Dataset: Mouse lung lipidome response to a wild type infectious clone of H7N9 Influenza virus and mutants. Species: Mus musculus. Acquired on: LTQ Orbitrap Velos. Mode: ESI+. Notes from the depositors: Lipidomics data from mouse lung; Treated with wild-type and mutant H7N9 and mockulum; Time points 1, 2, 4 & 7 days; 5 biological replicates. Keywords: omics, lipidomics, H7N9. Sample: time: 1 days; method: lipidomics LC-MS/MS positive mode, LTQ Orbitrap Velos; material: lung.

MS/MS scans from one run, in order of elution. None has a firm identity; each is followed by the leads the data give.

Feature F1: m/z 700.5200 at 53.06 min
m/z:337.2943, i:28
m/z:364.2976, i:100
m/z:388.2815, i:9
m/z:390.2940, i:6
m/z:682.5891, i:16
Tentative composition C39H75NO7P+. This scan alone may not settle the call.
Annotated peaks: 364.2976 C26H38N+

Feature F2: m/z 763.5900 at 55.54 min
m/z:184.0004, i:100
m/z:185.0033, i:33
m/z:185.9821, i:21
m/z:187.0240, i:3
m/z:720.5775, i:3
Tentatively the lipid PE 36:1 (C41H80NO8P, [M+NH4]+).
Annotated peaks: 184.0004 C3H7NO6P+; 185.9821 C5H3N2O4P+•

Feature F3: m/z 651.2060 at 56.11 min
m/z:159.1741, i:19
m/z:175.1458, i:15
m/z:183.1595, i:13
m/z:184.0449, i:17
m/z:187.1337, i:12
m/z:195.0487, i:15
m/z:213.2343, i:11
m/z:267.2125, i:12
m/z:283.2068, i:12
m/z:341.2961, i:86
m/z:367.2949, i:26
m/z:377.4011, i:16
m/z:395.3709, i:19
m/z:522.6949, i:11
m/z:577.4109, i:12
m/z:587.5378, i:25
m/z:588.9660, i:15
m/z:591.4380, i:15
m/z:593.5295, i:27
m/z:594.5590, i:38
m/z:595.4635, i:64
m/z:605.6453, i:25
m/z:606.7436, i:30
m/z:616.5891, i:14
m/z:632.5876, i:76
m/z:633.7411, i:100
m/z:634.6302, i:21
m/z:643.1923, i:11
Low-mass fragments fit 159.1741 C10H23O+.

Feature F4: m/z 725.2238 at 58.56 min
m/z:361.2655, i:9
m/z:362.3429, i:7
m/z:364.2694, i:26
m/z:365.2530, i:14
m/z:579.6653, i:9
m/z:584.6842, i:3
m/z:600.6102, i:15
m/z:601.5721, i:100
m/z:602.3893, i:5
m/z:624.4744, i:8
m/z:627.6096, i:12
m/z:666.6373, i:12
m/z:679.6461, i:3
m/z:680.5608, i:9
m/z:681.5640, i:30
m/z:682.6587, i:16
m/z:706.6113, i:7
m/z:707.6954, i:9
Tentative composition C33H41O18+. Some main peaks are unassigned, so the spectrum may be mixed.

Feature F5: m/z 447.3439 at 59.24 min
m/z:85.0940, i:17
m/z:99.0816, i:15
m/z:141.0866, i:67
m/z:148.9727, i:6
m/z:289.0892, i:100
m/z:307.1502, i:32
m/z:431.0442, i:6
Tentative composition C28H47O4+. Some main peaks are unassigned, so the spectrum may be mixed.

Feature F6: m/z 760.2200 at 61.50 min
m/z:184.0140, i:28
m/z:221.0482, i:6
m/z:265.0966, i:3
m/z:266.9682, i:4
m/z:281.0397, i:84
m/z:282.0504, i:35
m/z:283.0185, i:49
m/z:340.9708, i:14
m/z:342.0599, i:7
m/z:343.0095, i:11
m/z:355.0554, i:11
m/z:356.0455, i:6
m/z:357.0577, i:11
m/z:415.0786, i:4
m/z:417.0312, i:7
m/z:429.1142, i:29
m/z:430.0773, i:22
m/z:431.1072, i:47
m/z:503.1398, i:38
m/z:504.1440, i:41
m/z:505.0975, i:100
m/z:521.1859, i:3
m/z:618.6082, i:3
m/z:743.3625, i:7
Likely siloxane background ion. This scan alone may not settle the call.

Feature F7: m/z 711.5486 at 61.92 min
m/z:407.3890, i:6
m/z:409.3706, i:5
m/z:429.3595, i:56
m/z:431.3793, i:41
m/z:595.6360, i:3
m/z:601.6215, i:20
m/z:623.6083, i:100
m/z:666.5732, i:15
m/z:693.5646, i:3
Composition C43H76NaO6+; not identified further. This scan alone may not settle the call.

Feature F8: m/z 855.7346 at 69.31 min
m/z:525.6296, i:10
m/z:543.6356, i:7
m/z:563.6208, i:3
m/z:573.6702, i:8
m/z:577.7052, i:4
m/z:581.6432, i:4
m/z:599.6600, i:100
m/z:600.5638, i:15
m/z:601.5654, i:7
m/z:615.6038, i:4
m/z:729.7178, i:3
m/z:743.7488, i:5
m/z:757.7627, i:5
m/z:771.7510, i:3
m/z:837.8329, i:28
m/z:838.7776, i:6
Tentative composition C55H99O6+. This scan alone may not settle the call.

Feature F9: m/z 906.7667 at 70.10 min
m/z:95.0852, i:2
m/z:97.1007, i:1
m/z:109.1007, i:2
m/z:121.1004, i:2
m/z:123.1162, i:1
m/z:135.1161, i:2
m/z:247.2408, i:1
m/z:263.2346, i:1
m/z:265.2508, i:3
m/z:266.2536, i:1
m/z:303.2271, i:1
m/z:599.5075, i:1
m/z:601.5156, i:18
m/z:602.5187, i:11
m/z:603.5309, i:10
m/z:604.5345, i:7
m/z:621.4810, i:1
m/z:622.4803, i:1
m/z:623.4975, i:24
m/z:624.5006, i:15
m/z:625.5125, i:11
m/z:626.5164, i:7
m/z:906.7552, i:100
Low-mass fragments fit 135.1161 C10H15+, 121.1004 C9H13+, 109.1007 C8H13+, 95.0852 C7H11+.

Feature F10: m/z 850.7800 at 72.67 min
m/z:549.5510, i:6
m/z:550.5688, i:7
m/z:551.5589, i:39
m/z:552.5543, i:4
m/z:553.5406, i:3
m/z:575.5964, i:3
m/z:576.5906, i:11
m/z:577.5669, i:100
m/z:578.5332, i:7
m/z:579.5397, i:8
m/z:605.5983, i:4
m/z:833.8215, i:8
Tentative composition C53H104NO6+.

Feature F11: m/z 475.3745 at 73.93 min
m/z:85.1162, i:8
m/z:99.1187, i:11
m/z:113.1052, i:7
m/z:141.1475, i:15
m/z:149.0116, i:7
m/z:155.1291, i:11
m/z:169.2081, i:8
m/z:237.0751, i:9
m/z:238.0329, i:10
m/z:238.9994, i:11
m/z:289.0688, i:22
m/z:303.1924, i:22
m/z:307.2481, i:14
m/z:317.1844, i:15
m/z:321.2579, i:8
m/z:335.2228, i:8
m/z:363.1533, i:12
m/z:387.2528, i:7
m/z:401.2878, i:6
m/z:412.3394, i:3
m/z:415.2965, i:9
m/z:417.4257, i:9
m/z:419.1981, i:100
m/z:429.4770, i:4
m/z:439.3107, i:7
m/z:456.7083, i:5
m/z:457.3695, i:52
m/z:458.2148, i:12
Tentative composition C30H51O4+. Some main peaks are unassigned, so the spectrum may be mixed.

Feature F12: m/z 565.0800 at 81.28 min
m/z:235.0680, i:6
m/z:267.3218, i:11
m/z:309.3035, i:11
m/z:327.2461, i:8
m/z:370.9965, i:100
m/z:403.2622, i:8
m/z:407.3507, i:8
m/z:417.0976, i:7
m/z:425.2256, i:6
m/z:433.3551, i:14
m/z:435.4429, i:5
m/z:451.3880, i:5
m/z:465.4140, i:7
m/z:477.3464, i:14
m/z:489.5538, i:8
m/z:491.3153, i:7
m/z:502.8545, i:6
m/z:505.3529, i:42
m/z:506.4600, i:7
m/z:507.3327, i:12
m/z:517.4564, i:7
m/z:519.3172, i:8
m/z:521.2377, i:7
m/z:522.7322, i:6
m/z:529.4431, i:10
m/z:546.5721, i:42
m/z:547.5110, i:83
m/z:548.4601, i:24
Tentative composition C16H27N2O16P2+.

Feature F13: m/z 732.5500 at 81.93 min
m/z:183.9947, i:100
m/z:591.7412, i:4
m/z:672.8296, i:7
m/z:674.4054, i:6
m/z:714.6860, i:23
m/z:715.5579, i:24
Tentative composition C40H79NO8P+.

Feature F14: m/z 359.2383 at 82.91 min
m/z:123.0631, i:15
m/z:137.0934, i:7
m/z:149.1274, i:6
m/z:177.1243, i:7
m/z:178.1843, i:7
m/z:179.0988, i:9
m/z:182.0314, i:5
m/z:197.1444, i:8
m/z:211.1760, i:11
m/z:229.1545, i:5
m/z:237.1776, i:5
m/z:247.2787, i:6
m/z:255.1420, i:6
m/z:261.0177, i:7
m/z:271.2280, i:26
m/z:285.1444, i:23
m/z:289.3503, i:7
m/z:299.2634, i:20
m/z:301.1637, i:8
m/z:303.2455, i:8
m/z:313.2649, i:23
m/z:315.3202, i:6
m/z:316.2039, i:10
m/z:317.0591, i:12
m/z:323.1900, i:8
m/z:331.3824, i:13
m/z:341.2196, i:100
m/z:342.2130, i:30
Precursor loses NH3 to 342.2130. Low-mass fragments fit 149.1274 C6H17N2O2+.

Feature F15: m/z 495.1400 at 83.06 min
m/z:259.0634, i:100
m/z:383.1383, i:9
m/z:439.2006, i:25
Tentative formulas, best first: C22H27N2O9S+ 0.21.

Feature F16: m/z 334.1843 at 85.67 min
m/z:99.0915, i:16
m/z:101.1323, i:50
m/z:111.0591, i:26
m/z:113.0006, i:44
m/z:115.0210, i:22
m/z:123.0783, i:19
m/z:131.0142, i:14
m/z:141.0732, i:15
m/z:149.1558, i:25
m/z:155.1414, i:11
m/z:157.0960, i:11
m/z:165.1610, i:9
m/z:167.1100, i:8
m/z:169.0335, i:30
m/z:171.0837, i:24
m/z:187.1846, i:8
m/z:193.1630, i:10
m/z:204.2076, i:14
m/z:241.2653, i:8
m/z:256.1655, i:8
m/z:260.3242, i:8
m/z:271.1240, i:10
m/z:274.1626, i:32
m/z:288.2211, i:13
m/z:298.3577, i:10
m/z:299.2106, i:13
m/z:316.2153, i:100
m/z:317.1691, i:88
Low-mass fragments fit 101.1323 C7H17+, 99.0915 C5H11N2+.

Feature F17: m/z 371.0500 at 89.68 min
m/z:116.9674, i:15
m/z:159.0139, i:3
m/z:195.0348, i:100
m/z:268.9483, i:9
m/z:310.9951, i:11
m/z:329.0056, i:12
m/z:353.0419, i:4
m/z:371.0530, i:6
Tentative formulas, best first: C15H16FN2O4S2+ 0.36.
